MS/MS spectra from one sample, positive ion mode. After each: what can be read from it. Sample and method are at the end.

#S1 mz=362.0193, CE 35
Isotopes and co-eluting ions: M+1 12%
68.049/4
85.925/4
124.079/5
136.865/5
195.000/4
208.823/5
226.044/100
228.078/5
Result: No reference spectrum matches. Candidate ion formulas, none certain: C11H13N3O7PS+ (score 0.10, explains 57%). Observed at 9.2 min.

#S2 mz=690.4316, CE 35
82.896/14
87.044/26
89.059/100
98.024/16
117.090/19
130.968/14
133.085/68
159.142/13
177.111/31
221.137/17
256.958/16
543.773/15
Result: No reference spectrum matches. Formula: undetermined. Observed at 7.7 min.

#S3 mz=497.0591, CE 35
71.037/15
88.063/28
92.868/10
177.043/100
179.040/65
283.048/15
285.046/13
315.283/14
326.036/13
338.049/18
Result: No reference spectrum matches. Formula: undetermined. Observed at 7.9 min.

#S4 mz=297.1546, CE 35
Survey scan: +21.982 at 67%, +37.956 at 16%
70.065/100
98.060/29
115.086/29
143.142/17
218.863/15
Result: Best ion formula, uncertain: C13H21N4O4+. Observed at 5.1 min.
Assigned peaks: 70.065: C4H8N+; 98.060: C5H8NO+; 115.086: C5H11N2O+; 143.142: C9H19O+

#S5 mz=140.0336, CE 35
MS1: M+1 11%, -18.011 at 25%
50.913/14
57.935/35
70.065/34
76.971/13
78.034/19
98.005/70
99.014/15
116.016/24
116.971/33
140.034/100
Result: Best ion formula, uncertain: C6H6NO3+. Observed at 3.9 min.

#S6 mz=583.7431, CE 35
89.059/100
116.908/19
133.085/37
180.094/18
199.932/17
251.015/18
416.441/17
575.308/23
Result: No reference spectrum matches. Formula: undetermined. The spectrum may be mixed. Observed at 4.5 min.

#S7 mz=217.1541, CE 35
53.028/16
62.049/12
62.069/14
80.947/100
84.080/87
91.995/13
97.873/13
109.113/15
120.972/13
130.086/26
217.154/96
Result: Best ion formula, uncertain: C10H21N2O3+. Another ion of the same compound would help confirm this. The spectrum may be mixed. Observed at 9.3 min.

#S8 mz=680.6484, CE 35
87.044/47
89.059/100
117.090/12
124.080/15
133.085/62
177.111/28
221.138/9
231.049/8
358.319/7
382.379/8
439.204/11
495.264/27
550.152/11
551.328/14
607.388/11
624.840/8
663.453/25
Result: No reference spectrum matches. Formula: undetermined. Observed at 7.4 min.

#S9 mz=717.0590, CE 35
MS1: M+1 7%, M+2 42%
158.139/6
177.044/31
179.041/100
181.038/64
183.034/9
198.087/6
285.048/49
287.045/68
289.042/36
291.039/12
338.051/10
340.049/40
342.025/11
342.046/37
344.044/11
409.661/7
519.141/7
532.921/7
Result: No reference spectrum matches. Formula: undetermined. Observed at 7.9 min.

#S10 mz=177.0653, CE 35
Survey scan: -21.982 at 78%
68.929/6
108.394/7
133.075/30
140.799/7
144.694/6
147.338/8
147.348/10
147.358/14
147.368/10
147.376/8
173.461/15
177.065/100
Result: Composition C9H9N2O2+; not identified further. This scan alone may not settle the call. Observed at 7.0 min.

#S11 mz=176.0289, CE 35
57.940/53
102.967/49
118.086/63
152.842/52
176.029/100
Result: Reads as inorganic or metal-containing ion. Observed at 10.1 min.

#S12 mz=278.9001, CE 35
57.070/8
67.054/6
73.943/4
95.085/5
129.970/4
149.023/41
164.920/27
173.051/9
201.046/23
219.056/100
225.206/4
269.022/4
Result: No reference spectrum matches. Formula: undetermined. The spectrum may be mixed. Observed at 13.0 min.

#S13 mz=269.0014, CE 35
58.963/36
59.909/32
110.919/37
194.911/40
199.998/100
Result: Reads as inorganic or metal-containing ion. Observed at 4.4 min.

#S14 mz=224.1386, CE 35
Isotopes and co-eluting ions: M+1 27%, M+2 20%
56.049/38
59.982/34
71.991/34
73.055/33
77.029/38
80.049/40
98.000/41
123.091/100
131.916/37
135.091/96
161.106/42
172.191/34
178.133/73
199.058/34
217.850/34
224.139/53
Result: Best ion formula, uncertain: C11H18N3O2+. Observed at 9.3 min.
Assigned peaks: 56.049: C3H6N+; 80.049: C5H6N+; 123.091: C7H11N2+; 135.091: C8H11N2+ (C3H7NO2 lost); 161.106: C10H13N2+ (CH5NO2 lost); 178.133: C10H16N3+ (CH2O2 lost); 224.139: C11H18N3O2+ precursor

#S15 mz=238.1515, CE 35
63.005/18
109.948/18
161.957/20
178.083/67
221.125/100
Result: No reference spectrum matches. Candidate ion formulas, none certain: C10H21N3NaO2+ (score 0.28, explains 58%). Mass differences fit NH3 to 221.125. Observed at 11.0 min.

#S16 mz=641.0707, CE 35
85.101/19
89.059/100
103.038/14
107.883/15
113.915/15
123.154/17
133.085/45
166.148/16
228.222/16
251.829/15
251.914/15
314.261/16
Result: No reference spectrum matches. Candidate ion formulas, none certain: C15H31O23P2+ (score 0.13, explains 51%). Observed at 5.5 min.

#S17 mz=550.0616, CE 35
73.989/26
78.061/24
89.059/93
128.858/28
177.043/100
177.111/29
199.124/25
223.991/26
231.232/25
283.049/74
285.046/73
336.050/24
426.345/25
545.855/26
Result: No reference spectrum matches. Formula: undetermined. The spectrum may be mixed. Observed at 8.0 min.

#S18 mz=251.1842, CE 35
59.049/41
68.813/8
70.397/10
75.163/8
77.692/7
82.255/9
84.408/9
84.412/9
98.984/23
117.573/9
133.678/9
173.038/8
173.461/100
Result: Best ion formula, uncertain: C12H27O5+. This scan alone may not settle the call. Much of the strong signal is not assigned to this ion. Observed at 7.8 min.

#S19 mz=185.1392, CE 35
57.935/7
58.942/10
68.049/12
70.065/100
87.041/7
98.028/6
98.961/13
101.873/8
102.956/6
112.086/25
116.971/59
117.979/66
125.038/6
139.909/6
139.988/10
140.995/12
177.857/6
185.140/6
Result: Composition C8H17N4O+; not identified further. Another ion of the same compound would help confirm this. Much of the strong signal is not assigned to this ion. The spectrum may be mixed. Observed at 4.0 min.

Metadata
Source: Homo sapiens
Acquired on: Obitrap ID-X Tribrid
Sample: method: HILIC, positive ESI, metabolomics; time: 2-10 days (fresh, pre-placement); material: tibial bone; decomposition stage: Fresh; clinical group: deceased body donor
Data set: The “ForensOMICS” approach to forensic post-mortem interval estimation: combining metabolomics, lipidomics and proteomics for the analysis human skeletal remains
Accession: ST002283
